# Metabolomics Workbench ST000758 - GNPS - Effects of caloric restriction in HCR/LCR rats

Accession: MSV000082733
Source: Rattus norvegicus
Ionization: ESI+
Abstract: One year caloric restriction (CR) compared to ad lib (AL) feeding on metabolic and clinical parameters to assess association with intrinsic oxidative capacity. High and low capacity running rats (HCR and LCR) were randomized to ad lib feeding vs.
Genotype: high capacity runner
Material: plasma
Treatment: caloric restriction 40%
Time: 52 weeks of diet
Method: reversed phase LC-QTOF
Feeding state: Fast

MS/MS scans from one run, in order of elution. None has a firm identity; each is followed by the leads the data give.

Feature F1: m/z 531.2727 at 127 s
[119.0857 0.63 = C9H11+; 133.0649 0.12 = C9H9O+; 235.1475 0.04 = C18H19+; 243.1026 0.02; 263.1283 0.04 = C15H19O4+; 307.1176 0.05 = C16H19O6+; 397.2016 0.09 = C24H29O5+ (loss of C9H10O); 411.1795 0.08 = C24H27O6+ (loss of C9H12); 472.2870 0.07; 531.2744 1.00 = C33H39O6+ (precursor)]
Interpretation: Best ion formula, uncertain: C33H39O6+. Another ion of the same compound would help confirm this. (p = 0.77)

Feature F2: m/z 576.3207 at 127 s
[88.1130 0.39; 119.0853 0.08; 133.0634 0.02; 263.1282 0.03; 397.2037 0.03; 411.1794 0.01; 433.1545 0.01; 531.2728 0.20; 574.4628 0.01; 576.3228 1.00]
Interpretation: Low-mass fragments fit 119.0853 C9H11+, 88.1130 C5H14N+. No formula scored well. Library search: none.

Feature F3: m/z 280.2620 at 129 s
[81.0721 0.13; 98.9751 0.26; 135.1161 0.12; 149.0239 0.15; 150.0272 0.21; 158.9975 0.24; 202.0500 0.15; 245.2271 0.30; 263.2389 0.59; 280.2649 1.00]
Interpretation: Best ion formula, uncertain: C18H34NO+.

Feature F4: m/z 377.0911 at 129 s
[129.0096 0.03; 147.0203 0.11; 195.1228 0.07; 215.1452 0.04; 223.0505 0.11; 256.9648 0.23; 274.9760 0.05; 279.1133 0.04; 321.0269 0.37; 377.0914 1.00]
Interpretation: Probably not a sample metabolite as such: iron adduct ion, FeC17H23NO5+. (p = 0.82)

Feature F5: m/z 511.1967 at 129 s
[104.1071 0.06; 105.1088 0.01; 124.9988 0.02; 184.0721 0.25; 185.0746 0.08; 328.2944 0.01; 455.1349 1.00 = C19H30NaO7P2+ (loss of C4H8); 473.1455 0.08; 493.3480 0.14; 511.1967 0.95 = C23H38NaO7P2+ (precursor)]
Interpretation: C23H38NaO7P2+; most likely C23H38O7P2 as [M+Na]+. No structure assigned. Another ion of the same compound would help confirm this. (p = 0.75)

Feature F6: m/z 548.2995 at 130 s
[119.0857 0.83 = C9H11+; 133.0647 0.25 = C9H9O+; 235.1476 0.07 = C18H19+; 243.1013 0.05 = C15H15O3+; 263.1279 0.38 = C15H19O4+; 307.1183 0.14 = C16H19O6+; 397.2016 0.35 = C24H29O5+ (loss of C9H13NO); 411.1809 0.20 = C24H27O6+ (loss of C9H15N); 531.2735 1.00 = C33H39O6+ (loss of NH3); 548.3004 0.26 = C33H42NO6+ (precursor)]
Interpretation: C33H42NO6+; most likely C33H38O6 as [M+NH4]+. No structure assigned. (p = 0.89)

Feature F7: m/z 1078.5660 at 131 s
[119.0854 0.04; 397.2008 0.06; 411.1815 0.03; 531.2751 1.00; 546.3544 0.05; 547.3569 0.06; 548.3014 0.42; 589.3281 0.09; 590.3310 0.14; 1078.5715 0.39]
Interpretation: Best ion formula, uncertain: C66H80NO12+. Another ion of the same compound would help confirm this. Some main peaks are unassigned, so the spectrum may be mixed.

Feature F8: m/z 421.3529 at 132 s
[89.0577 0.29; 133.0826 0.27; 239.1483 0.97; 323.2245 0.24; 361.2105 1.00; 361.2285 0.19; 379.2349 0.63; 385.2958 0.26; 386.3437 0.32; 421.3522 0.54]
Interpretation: Best ion formula, uncertain: C23H49O6+. A better scan would help confirm this.

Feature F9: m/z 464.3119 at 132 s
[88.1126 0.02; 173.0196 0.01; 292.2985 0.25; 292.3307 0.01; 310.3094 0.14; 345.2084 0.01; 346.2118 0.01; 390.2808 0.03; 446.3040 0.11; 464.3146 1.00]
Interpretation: Ion formula C23H47NO6P+; adduct and structure open. A better scan would help confirm this.

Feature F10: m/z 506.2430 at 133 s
[147.0203 0.07 = C5H8O3P+; 223.0509 0.05; 271.2050 0.05 = C19H27O+; 279.1137 0.07; 321.0290 0.33 = C11H15O7P2+ (loss of C12H27N); 335.1769 0.13; 377.0917 0.83 = C15H23O7P2+ (loss of C8H19N); 433.1543 1.00 = C19H31O7P2+ (loss of C4H11N); 489.2163 0.64 = C23H39O7P2+ (loss of NH3); 506.2432 0.15 = C23H42NO7P2+ (precursor)]
Interpretation: C23H42NO7P2+; most likely C23H38O7P2 as [M+NH4]+. No structure assigned. (p = 0.81).
Possible structures for C23H38O7P2 [M+NH4]+ (probability): CC(C)(C)c1cc(C(C)(C)C)c(OP2OCC3(CO2)COP(=O)(O)OC3)c(C(C)(C)C)c1 (in silico) 0.18 | other 0.82

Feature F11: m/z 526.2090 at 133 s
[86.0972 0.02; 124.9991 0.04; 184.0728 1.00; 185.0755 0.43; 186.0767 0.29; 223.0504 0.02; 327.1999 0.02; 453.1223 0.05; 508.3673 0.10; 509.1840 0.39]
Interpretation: Losses from the precursor: NH3 to 509.1840. No formula scored well. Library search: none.

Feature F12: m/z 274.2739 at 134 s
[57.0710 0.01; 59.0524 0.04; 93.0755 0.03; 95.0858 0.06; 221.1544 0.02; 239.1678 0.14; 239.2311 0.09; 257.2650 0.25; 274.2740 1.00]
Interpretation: Best ion formula, uncertain: C16H36NO2+.

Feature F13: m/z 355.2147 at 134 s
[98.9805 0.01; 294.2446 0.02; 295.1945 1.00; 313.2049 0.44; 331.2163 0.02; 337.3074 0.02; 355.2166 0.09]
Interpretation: Losses from the precursor: C2H2O to 313.2049, C2H4O2 to 295.1945. No formula scored well. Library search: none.

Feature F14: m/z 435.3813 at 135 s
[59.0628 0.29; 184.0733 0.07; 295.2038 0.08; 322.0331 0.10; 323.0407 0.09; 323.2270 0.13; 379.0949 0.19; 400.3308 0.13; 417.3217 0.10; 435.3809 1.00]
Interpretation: Best ion formula, uncertain: C23H51N2O5+. Another ion of the same compound would help confirm this.

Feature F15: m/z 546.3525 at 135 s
[86.0980 0.01; 146.9820 0.15 = C2H5NaO4P+; 285.2791 0.01; 341.3054 0.23 = C21H41O3+; 363.2873 0.01; 487.2808 0.62 = C23H45NaO7P+ (loss of C3H9N); 544.6067 0.02; 546.3535 1.00 = C26H54NNaO7P+ (precursor)]
Interpretation: Probably LPC 18:0, C26H54NO7P, as [M+Na]+. (p = 0.74)

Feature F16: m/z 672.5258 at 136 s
[133.0858 0.06 = C6H13O3+; 177.1113 0.04; 295.1950 0.02 = C20H25NO+•; 459.2801 0.23 = C20H43O11+; 489.3540 0.02; 544.3473 0.02; 552.4379 0.05 = C33H60O6+•; 613.3441 0.02; 655.4981 0.03 = C34H71O11+ (loss of NH3); 672.5251 1.00 = C34H74NO11+ (precursor)]
Interpretation: C34H74NO11+; most likely C34H70O11 as [M+NH4]+. No structure assigned. Class: Organooxygen compounds. (p = 0.85).
Possible structures for C34H70O11 [M+NH4]+ (probability): CCCCCCCCCCCCCCOCCOCCOCCOCCOCCOCCOCCOCCOCCOCCO 0.35 | CCCCCCCCCCCCC(C)OCCOCCOCCOCCOCCOCCOCCOCCOCCOCCO (in silico) 0.05 | other 0.60

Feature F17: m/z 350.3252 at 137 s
[89.0608 0.25; 107.0710 0.01; 133.0866 0.09; 151.0970 1.00 = C6H15O4+ (loss of C13H29N); 333.3002 0.32 = C19H41O4+ (loss of NH3); 350.3267 0.21 = C19H44NO4+ (precursor)]
Interpretation: [M+NH4]+ of C19H40O4; a weak lead is 2-[2-(2-tridecoxyethoxy)ethoxy]ethanol, CCCCCCCCCCCCCOCCOCCOCCO or something close to it. Class: Organooxygen compounds. (p = 0.51).
Possible structures for C19H40O4 [M+NH4]+ (probability): 2-[2-(2-tridecoxyethoxy)ethoxy]ethanol, CCCCCCCCCCCCCOCCOCCOCCO 0.51 | other 0.49

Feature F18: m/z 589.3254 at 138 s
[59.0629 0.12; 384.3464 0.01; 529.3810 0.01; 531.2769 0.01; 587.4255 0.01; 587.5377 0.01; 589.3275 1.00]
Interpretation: Best ion formula, uncertain: C35H45N2O6+. Another ion of the same compound would help confirm this.

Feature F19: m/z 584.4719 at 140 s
[89.0607 0.05 = C4H9O2+; 133.0862 0.11 = C6H13O3+; 177.1120 0.07 = C8H17O4+; 221.1380 0.02 = C10H21O5+; 327.2021 0.02 = C14H31O8+; 371.2286 0.46 = C16H35O9+; 525.3735 0.02; 526.3762 0.10; 567.4451 0.07 = C30H63O9+ (loss of NH3); 584.4734 1.00 = C30H66NO9+ (precursor)]
Interpretation: [M+NH4]+ of C30H62O9; a weak lead is CCCCCCCCCCCCCCOCCOCCOCCOCCOCCOCCOCCOCCO or something close to it. (p = 0.51).
Possible structures for C30H62O9 [M+NH4]+ (probability): CCCCCCCCCCCCCCOCCOCCOCCOCCOCCOCCOCCOCCO 0.39 | CCCCCCCCCCCCC(C)OCCOCCOCCOCCOCCOCCOCCOCCO (in silico) 0.05 | other 0.56

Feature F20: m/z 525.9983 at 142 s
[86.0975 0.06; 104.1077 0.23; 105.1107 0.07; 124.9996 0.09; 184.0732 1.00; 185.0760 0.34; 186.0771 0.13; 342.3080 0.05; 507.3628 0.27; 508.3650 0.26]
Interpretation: Low-mass fragments fit 104.1077 C5H14NO+, 86.0975 C5H12N+. Often a marker: 104.1077 (choline); isomers are possible. No formula scored well. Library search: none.

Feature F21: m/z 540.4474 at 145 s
[89.0611 0.08; 133.0866 0.15; 177.1124 0.07; 221.1393 0.02; 239.1490 0.02; 283.1755 0.03 = C12H27O7+; 327.2023 0.59 = C14H31O8+; 523.4204 0.12 = C28H59O8+ (loss of NH3); 538.7133 0.01; 540.4462 1.00 = C28H62NO8+ (precursor)]
Interpretation: C28H62NO8+; most likely C28H58O8 as [M+NH4]+. No structure assigned. (p = 0.87).
Possible structures for C28H58O8 [M+NH4]+ (probability): CCCCCCCCCCCCCCOCCOCCOCCOCCOCCOCCOCCO 0.26 | CCCCCCCCCCCCC(C)OCCOCCOCCOCCOCCOCCOCCO (in silico) 0.06 | other 0.68

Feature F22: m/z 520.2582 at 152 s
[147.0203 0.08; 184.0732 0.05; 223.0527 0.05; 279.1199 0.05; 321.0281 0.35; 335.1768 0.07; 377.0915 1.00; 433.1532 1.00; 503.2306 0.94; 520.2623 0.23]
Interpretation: No formula scored well. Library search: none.

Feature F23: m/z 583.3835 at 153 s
[163.1111 0.02; 203.1431 0.02; 219.1744 1.00 = C15H23O+; 524.3736 0.01; 525.3744 0.11; 566.3608 0.02; 583.3855 0.57 = C33H51N4O5+ (precursor)]
Interpretation: Best ion formula, uncertain: C33H51N4O5+. (p = 0.57).
Possible structures for C33H47N3O5 [M+NH4]+ (probability): CC(C)(C)c1cc(Cn2c(=O)[nH]c(=O)n(Cc3cc(C(C)(C)C)c(O)c(C(C)(C)C)c3)c2=O)cc(C(C)(C)C)c1O 0.46 | other 0.54

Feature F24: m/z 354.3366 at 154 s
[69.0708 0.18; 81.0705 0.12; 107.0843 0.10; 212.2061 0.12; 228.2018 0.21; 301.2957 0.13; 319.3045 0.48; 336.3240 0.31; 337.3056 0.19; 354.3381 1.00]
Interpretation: Ion formula C22H44NO2+; adduct and structure open. A better scan would help confirm this.

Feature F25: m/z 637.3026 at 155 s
[239.0459 0.01; 337.0244 0.08 = C11H15O8P2+; 393.0868 0.08 = C15H23O8P2+; 469.1162 0.06 = C21H27O8P2+ (loss of C12H24); 525.1801 0.25 = C25H35O8P2+ (loss of C8H16); 581.2429 0.79 = C29H43O8P2+ (loss of C4H8); 635.2617 0.01; 637.3047 1.00 = C33H51O8P2+ (precursor)]
Interpretation: Best ion formula, uncertain: C33H51O8P2+. Another ion of the same compound would help confirm this. (p = 0.72)

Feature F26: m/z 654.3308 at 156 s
[337.0246 0.06; 393.0871 0.08 = C15H23O8P2+; 469.1180 0.06 = C21H27O8P2+ (loss of C12H27N); 525.1801 0.17 = C25H35O8P2+ (loss of C8H19N); 581.2414 0.42 = C29H43O8P2+ (loss of C4H11N); 637.3035 1.00 = C33H51O8P2+ (loss of NH3); 638.3665 0.05; 638.9579 0.08; 639.1539 0.07; 654.3303 0.13 = C33H54NO8P2+ (precursor)]
Interpretation: [M+NH4]+ of C33H50O8P2; best candidate, uncertain: CC(C)(C)c1ccc(OP2(=O)OCC3(CO2)COP(=O)(Oc2ccc(C(C)(C)C)cc2C(C)(C)C)OC3)c(C(C)(C)C)c1. (p = 0.62).
Possible structures for C33H50O8P2 [M+NH4]+ (probability): CC(C)(C)c1ccc(OP2(=O)OCC3(CO2)COP(=O)(Oc2ccc(C(C)(C)C)cc2C(C)(C)C)OC3)c(C(C)(C)C)c1 0.62 | other 0.38

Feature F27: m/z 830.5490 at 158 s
[184.0721 0.10; 581.2396 0.04; 637.2993 0.06; 638.3116 0.04; 656.7753 0.03; 791.9106 0.06; 794.5353 0.06; 800.4189 0.11; 812.5420 0.21 = C42H80NNaO10P+ (loss of H2O); 830.5501 1.00 = C42H82NNaO11P+ (precursor)]
Interpretation: Best ion formula, uncertain: C42H82NNaO11P+. Another ion of the same compound would help confirm this. (p = 0.72)

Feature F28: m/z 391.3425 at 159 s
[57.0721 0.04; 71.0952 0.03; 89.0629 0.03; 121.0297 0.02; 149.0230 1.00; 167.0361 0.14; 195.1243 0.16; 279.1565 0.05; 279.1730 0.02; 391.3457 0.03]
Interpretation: Ion formula C22H47O5+; adduct and structure open. Another ion of the same compound would help confirm this.

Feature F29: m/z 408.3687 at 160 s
[89.0607 0.16; 107.0707 0.02; 133.0858 0.19; 149.0229 0.03; 151.0956 0.04; 177.1107 0.05; 195.1226 1.00 = C8H19O5+; 391.2883 0.01; 391.3405 0.63 = C22H47O5+ (loss of NH3); 408.3678 0.37 = C22H50NO5+ (precursor)]
Interpretation: [M+NH4]+ of C22H46O5; a weak lead is 2-[2-[2-(2-tetradecoxyethoxy)ethoxy]ethoxy]ethanol, CCCCCCCCCCCCCCOCCOCCOCCOCCO or something close to it. (p = 0.51).
Possible structures for C22H46O5 [M+NH4]+ (probability): 2-[2-[2-(2-tetradecoxyethoxy)ethoxy]ethoxy]ethanol, CCCCCCCCCCCCCCOCCOCCOCCOCCO 0.51 | other 0.49

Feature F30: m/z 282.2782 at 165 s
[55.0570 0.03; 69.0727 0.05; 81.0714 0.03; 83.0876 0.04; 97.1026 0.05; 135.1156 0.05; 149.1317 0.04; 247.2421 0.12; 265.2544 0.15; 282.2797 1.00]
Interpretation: Ion formula C18H36NO+; adduct and structure open. A better scan would help confirm this.

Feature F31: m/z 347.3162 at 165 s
[89.0617 0.23; 98.9903 0.09; 118.0619 0.10; 133.0897 0.26; 150.0837 0.11; 151.0969 1.00 = C6H15O4+ (loss of C14H28); 161.1276 0.12; 227.0302 0.21; 312.2317 0.08; 347.3200 0.33 = C20H43O4+ (precursor)]
Interpretation: [M+H]+ of C20H42O4; a weak lead is 2-[2-(2-tetradecoxyethoxy)ethoxy]ethanol, CCCCCCCCCCCCCCOCCOCCOCCO or something close to it. (p = 0.59).
Possible structures for C20H42O4 [M+H]+ (probability): 2-[2-(2-tetradecoxyethoxy)ethoxy]ethanol, CCCCCCCCCCCCCCOCCOCCOCCO 0.59 | 2-[2-(2-tetradecan-2-yloxyethoxy)ethoxy]ethanol, CCCCCCCCCCCCC(C)OCCOCCOCCO 0.04 | other 0.37

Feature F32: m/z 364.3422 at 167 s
[89.0610 0.25; 107.0694 0.01; 133.0863 0.08; 151.0968 1.00 = C6H15O4+; 347.3162 0.33 = C20H43O4+ (loss of NH3); 364.3424 0.24 = C20H46NO4+ (precursor)]
Interpretation: Likely 2-[2-(2-tetradecoxyethoxy)ethoxy]ethanol, CCCCCCCCCCCCCCOCCOCCOCCO or a close isomer (C20H42O4, [M+NH4]+). (p = 0.72).
Possible structures for C20H42O4 [M+NH4]+ (probability): 2-[2-(2-tetradecoxyethoxy)ethoxy]ethanol, CCCCCCCCCCCCCCOCCOCCOCCO 0.72 | other 0.28

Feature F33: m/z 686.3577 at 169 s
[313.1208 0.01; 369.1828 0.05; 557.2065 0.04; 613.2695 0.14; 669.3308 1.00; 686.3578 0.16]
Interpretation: Losses from the precursor: NH3 to 669.3308. Candidate ion formulas, none certain: C43H48N3O5+ 0.21; C28H57NNaO16+ 0.13. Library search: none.

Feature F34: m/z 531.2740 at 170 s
[119.0862 0.70 = C9H11+; 133.0650 0.13 = C9H9O+; 135.0809 0.02; 235.1474 0.03 = C18H19+; 243.1008 0.03 = C15H15O3+; 263.1281 0.13 = C15H19O4+; 307.1178 0.07 = C16H19O6+; 397.2013 0.14 = C24H29O5+ (loss of C9H10O); 411.1799 0.10 = C24H27O6+ (loss of C9H12); 531.2740 1.00 = C33H39O6+ (precursor)]
Interpretation: Best ion formula, uncertain: C33H39O6+. Another ion of the same compound would help confirm this. (p = 0.75)
